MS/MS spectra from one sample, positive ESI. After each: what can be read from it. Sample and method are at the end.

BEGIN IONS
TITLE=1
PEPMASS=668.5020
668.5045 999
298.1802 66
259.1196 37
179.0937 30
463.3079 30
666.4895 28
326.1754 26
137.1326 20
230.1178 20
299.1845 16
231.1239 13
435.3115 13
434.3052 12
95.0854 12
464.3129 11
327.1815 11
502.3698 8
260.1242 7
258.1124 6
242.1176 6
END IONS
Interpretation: Fragments with one fitting formula: 95.0854 C7H11+. Eluted at 16.3 min.

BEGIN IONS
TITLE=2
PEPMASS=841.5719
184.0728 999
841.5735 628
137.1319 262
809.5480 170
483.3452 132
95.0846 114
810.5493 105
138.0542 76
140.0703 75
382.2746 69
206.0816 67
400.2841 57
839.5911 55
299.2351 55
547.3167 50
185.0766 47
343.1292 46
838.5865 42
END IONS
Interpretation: Mass differences fit CH4O to 809.5480. Eluted at 16.4 min.

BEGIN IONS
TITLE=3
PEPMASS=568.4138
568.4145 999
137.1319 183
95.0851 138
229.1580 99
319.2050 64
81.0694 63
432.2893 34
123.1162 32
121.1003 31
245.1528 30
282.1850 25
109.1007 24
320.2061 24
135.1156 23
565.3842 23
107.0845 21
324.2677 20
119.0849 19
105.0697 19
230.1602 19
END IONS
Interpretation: Best ion formula, uncertain: C39H54NO2+. Eluted at 16.4 min.

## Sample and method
Organism: Dictyonella (sponge)
Preparation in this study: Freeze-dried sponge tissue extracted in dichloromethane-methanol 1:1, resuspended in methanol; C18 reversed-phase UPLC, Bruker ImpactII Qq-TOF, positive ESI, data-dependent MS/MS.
Setting: Solomon Islands
Extract: dichloromethane-methanol (1:1)
Method: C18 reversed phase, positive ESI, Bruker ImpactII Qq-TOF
Material: frozen sponge tissue
Title: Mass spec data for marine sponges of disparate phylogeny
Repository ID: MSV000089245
